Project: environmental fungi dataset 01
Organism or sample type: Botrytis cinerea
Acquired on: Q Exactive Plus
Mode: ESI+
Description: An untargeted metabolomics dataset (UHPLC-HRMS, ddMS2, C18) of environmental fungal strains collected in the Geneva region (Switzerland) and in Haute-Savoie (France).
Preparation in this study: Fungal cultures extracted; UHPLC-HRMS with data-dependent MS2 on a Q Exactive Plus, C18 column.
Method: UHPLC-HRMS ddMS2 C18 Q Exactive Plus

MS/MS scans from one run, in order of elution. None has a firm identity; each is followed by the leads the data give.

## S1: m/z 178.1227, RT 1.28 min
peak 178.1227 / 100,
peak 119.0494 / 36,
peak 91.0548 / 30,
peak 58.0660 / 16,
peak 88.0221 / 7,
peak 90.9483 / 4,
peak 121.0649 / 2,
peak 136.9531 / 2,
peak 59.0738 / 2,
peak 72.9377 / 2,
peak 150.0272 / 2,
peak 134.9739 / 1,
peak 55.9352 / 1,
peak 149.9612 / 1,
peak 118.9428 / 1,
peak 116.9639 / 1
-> Fragments with one fitting formula: 121.0649 C8H9O+, 91.0548 C7H7+. No formula scored well. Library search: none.

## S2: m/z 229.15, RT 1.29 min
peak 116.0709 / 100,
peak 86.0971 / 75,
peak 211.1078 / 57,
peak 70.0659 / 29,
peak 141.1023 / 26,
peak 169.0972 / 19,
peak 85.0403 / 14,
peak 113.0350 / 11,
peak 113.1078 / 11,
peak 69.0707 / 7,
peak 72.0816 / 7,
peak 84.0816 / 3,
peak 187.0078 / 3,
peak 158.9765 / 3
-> Fragments with one fitting formula: 113.1078 C6H13N2+, 86.0971 C5H12N+. No formula scored well. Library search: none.

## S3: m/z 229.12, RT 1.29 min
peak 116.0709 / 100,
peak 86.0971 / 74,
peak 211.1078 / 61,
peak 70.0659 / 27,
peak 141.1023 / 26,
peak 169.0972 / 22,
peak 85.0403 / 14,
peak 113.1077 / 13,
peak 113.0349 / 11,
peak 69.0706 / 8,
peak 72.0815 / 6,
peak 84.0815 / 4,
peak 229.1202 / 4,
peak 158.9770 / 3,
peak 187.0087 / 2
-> Fragments with one fitting formula: 169.0972 C8H13N2O2+, 141.1023 C7H13N2O+, 116.0709 C5H10NO2+, 113.1077 C6H13N2+, 113.0349 C4H5N2O2+, 86.0971 C5H12N+, 85.0403 C3H5N2O+. No formula scored well. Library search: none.

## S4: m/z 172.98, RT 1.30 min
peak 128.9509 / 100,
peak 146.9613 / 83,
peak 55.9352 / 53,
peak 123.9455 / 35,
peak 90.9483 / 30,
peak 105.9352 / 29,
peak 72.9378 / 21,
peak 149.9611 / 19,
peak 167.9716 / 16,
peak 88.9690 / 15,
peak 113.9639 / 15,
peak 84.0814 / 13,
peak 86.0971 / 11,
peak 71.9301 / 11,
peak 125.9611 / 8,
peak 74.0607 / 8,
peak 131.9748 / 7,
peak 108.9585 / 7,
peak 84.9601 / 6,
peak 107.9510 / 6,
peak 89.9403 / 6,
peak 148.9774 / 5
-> Reads as inorganic or metal-containing ion.

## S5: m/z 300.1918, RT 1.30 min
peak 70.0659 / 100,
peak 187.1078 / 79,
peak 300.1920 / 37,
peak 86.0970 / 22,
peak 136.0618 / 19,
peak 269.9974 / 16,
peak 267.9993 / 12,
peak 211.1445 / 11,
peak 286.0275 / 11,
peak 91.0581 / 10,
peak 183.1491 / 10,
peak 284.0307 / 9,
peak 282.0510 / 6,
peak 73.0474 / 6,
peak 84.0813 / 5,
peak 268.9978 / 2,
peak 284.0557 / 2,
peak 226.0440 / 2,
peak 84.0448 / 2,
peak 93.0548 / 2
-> Fragments with one fitting formula: 136.0618 C5H6N5+, 86.0970 C5H12N+, 84.0813 C5H10N+. No formula scored well. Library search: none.

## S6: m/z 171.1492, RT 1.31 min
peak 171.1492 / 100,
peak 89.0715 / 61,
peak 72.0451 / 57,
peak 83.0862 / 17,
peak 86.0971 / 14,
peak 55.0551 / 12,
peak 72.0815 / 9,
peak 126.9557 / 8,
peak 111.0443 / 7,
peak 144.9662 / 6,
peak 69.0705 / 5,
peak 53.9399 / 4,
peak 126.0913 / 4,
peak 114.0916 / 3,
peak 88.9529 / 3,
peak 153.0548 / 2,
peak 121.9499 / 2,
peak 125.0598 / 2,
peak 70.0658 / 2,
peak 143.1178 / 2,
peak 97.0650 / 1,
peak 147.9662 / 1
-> Fragments with one fitting formula: 126.0913 C7H12NO+, 114.0916 C6H12NO+, 89.0715 C3H9N2O+, 86.0971 C5H12N+. No formula scored well. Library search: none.

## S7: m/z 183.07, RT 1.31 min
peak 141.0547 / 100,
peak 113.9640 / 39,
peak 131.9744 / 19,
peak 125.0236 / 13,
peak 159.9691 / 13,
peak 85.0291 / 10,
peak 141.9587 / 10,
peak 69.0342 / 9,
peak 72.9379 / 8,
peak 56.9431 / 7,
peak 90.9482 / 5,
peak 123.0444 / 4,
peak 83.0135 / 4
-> No formula scored well. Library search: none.

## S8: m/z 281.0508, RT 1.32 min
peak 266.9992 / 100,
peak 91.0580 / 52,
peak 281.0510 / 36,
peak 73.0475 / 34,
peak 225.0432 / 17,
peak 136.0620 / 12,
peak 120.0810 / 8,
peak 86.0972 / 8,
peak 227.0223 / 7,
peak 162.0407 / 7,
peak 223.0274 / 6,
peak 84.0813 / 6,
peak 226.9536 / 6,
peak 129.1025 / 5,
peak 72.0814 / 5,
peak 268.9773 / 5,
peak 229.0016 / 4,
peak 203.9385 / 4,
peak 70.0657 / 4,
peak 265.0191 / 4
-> Reads as siloxane background ion.
